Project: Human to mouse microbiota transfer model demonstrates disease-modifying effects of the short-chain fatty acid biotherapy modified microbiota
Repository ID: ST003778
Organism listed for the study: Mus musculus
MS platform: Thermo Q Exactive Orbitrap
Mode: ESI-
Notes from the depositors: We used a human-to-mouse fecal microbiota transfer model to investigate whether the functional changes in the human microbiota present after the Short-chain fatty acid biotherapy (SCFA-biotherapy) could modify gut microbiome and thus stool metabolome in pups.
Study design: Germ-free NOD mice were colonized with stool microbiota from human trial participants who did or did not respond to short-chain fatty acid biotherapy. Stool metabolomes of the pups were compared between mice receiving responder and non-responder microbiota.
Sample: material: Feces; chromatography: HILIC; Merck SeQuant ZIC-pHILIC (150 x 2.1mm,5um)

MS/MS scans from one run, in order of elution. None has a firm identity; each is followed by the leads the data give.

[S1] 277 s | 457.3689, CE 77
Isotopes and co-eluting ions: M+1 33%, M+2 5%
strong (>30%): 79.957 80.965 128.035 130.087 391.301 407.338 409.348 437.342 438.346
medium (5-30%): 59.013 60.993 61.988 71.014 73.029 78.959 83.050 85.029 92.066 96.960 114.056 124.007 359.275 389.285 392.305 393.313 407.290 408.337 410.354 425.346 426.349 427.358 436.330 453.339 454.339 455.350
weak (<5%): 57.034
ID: Ion C30H49O3-, likely [M-H]- of C30H50O3; structure open.

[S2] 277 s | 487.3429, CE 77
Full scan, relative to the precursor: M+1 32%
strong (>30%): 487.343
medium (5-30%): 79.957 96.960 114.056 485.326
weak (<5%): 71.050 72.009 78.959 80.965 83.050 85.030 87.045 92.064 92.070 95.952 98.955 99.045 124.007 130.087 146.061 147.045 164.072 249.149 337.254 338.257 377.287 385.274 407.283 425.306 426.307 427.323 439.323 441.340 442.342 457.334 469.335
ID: Ion formula C30H47O5-; adduct and structure open.

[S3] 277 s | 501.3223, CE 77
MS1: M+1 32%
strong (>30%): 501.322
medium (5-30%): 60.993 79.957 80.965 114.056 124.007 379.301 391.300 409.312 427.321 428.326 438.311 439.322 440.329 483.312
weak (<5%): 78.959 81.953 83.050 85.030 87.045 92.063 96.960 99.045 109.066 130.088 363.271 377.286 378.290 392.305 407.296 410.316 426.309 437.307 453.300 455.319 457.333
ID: Ion formula C30H45O6-; adduct and structure open. Confidence 0.98.
Peak assignments: m/z 501.322 precursor; m/z 483.312 C30H43O5- (H2O lost); m/z 457.333 C29H45O4- (CO2 lost); m/z 453.300 C29H41O4- (CH4O2 lost); m/z 440.329 C29H44O3-•; m/z 439.322 C29H43O3- (CH2O3 lost); m/z 437.307 C29H41O3- (CH2O2 + H2O lost); m/z 427.321 C28H43O3- (C2H2O3 lost); m/z 409.312 C28H41O2- (C2H4O4 lost); m/z 407.296 C28H39O2- (C2H6O4 lost); m/z 391.300 C28H39O-; m/z 379.301 C27H39O-; m/z 377.286 C27H37O-; m/z 109.066 C7H9O-; m/z 99.045 C5H7O2-; m/z 92.063 C7H8-•; m/z 87.045 C4H7O2-; m/z 85.030 C4H5O2-; m/z 83.050 C5H7O-; m/z 60.993 CHO3-

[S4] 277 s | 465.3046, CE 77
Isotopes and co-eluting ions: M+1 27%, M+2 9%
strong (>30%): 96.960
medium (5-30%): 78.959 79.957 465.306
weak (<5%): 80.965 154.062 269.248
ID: Likely cholesterol sulfate, CC(C)CCCC(C)C1CCC2C3CC=C4CC(OS(=O)(=O)O)CCC4(C)C3CCC12C or a close isomer (C27H46O4S, [M-H]-). Confidence 0.78.
Ranked candidates for C27H46O4S [M-H]-: cholesterol sulfate, CC(C)CCCC(C)C1CCC2C3CC=C4CC(OS(=O)(=O)O)CCC4(C)C3CCC12C: 49%; CC(CCC(C)(C)C)C1CCC2C3CC=C4CC(OS(=O)(=O)O)CCC4(C)C3CCC12C: 11%; CC(C)CCCC(C)C1CC2C3CC=C4CC(OS(=O)(=O)O)CCC4(C)C3CCC2(C)C1: 4%; something else: 36%
Peak assignments: m/z 465.306 precursor; m/z 269.248 C17H33O2-; m/z 96.960 HO4S-

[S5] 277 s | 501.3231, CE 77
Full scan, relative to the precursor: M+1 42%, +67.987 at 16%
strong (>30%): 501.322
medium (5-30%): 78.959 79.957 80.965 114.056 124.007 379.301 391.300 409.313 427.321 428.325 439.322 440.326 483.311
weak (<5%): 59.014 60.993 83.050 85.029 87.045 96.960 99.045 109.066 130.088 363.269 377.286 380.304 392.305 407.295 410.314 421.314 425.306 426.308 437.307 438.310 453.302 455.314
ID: Ion formula C30H45O6-; adduct and structure open.

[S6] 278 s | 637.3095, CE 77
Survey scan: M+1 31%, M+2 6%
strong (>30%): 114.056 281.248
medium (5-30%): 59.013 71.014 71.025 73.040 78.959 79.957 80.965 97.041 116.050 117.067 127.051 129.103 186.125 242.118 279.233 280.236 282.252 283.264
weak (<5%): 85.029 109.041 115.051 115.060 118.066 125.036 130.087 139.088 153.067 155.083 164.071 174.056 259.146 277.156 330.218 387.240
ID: Small ions: 129.103 C6H13N2O-, 127.051 C5H7N2O2-, 117.067 C4H9N2O2-, 116.050 C8H6N-, 114.056 C5H8NO2-, 97.041 C4H5N2O-, 73.040 C2H5N2O-, 71.025 C2H3N2O-, 71.014 C3H3O2-, 59.013 C2H3O2-. No confident formula. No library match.

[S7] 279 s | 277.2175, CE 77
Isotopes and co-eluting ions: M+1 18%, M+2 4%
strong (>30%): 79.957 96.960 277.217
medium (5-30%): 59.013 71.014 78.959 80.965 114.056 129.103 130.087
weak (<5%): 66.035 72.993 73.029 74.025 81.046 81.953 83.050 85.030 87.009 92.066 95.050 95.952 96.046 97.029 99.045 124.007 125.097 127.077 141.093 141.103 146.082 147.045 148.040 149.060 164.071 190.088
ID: Ion C18H29O2-, likely [M-H]- of C18H30O2; structure open. Some main peaks are unassigned, so the spectrum may be mixed.

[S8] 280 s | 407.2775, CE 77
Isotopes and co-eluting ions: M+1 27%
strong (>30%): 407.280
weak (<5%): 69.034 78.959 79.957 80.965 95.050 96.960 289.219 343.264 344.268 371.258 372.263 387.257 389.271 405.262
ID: Small ions: 95.050 C6H7O-, 69.034 C4H5O-. No confident formula. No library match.

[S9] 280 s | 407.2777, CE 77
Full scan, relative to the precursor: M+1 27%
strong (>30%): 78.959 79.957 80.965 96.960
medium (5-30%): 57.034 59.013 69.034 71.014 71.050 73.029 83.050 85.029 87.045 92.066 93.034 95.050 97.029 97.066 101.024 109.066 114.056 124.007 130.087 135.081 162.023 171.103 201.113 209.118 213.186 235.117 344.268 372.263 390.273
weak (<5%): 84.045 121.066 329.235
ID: Small ions: 171.103 C9H15O3-, 135.081 C9H11O-, 130.087 C6H12NO2-, 114.056 C5H8NO2-, 109.066 C7H9O-, 101.024 C4H5O3-, 97.066 C6H9O-, 97.029 C5H5O2-, 95.050 C6H7O-, 93.034 C6H5O-, 87.045 C4H7O2-, 85.029 C4H5O2-, 83.050 C5H7O-, 73.029 C3H5O2-, 71.050 C4H7O-, 71.014 C3H3O2-, 69.034 C4H5O-, 59.013 C2H3O2-, 57.034 C3H5O-. No confident formula. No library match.

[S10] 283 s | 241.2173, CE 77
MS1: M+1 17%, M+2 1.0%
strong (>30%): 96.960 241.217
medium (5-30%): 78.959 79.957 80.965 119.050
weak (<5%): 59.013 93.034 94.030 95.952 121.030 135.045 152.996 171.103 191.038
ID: Ion formula probably C15H29O2-. Some main peaks are unassigned, so the spectrum may be mixed.

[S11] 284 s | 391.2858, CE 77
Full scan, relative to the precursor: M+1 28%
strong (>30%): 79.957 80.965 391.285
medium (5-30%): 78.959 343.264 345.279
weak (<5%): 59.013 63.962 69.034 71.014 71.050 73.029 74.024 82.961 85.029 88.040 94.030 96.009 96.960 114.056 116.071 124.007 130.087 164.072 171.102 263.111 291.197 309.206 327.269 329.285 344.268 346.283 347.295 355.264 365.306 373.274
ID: Ion formula C24H39O4-; adduct and structure open.

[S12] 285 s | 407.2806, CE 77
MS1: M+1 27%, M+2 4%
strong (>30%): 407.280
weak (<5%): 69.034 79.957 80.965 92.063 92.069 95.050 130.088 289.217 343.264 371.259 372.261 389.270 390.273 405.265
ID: Ion formula C24H39O5-; adduct and structure open. Class: Steroids and steroid derivatives. Confidence 0.98.
Peak assignments: m/z 407.280 precursor; m/z 389.270 C24H37O4- (H2O lost); m/z 371.259 C24H35O3- (2 H2O lost); m/z 343.264 C23H35O2- (CH2O2 + H2O lost); m/z 289.217 C19H29O2-; m/z 95.050 C6H7O-; m/z 92.063 C7H8-•; m/z 69.034 C4H5O-

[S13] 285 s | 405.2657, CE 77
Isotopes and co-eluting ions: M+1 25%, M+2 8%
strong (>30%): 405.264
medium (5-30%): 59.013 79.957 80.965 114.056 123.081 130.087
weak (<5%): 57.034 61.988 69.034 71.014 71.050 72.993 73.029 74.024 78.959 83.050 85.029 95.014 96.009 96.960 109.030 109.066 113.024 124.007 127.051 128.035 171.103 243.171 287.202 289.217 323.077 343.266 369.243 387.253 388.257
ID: Ion formula C24H37O5-; adduct and structure open.

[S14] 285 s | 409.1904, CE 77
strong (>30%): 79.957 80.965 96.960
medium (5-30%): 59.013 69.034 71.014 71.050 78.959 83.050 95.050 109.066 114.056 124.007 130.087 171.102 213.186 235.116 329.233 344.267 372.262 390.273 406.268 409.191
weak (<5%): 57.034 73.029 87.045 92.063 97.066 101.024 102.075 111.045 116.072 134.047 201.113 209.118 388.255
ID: Small ions: 171.102 C9H15O3-, 130.087 C6H12NO2-, 114.056 C5H8NO2-, 109.066 C7H9O-, 95.050 C6H7O-, 83.050 C5H7O-, 71.050 C4H7O-, 71.014 C3H3O2-, 69.034 C4H5O-, 59.013 C2H3O2-. Tentative formulas, best first: C18H33O8S-, score 0.15. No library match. The spectrum may be mixed.

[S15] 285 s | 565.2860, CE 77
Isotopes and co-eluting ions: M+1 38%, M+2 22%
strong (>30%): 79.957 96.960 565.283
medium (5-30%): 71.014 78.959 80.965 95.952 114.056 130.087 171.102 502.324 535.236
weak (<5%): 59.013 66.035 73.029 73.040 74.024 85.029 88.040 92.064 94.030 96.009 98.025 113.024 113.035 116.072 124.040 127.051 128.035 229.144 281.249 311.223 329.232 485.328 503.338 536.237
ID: Small ions: 171.102 C9H15O3-, 130.087 C6H12NO2-, 128.035 C5H6NO3-, 127.051 C5H7N2O2-, 114.056 C5H8NO2-, 113.035 C4H5N2O2-, 96.009 C4H2NO2-, 94.030 C5H4NO-, 85.029 C4H5O2-, 74.024 C2H4NO2-, 71.014 C3H3O2-, 59.013 C2H3O2-. No confident formula. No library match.

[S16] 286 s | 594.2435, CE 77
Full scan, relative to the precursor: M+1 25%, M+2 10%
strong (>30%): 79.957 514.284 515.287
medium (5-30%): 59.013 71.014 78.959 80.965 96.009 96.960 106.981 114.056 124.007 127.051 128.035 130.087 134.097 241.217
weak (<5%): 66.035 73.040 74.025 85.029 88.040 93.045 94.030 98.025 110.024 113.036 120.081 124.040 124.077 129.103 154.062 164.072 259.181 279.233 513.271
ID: Ion C26H44NO10S2-, likely [M-H]- of C26H45NO10S2; structure open. Class: Steroids and steroid derivatives. Confidence 0.78.
Ranked candidates for C26H45NO10S2 [M-H]-: CC(CCC(=O)NCCS(=O)(=O)O)C1CCC2C3C(OS(=O)(=O)O)CC4CC(O)CCC4(C)C3CC(O)C12C: 13%; CC(CCC(=O)NCCS(=O)(=O)O)C1CCC2C3C(OS(=O)(=O)O)C(O)C4CC(O)CCC4(C)C3CCC12C: 11%; 3-Sulfocholyltaurine, CC(CCC(=O)NCCS(=O)(=O)O)C1CCC2C3C(O)CC4CC(OS(=O)(=O)O)CCC4(C)C3CC(O)C12C: 10%; something else: 66%
Peak assignments: m/z 514.284 C26H44NO7S- (SO3 lost); m/z 513.271 C26H41O10- (H3NS2 lost); m/z 241.217 C15H29O2-; m/z 134.097 C9H12N-; m/z 130.087 C6H12NO2-; m/z 128.035 C5H6NO3-; m/z 124.040 C6H6NO2-; m/z 124.007 C2H6NO3S-; m/z 114.056 C5H8NO2-; m/z 106.981 C2H3O3S-; m/z 96.960 HO4S-; m/z 96.009 C4H2NO2-; m/z 85.029 C4H5O2-; m/z 80.965 HO3S-; m/z 71.014 C3H3O2-; m/z 59.013 C2H3O2-
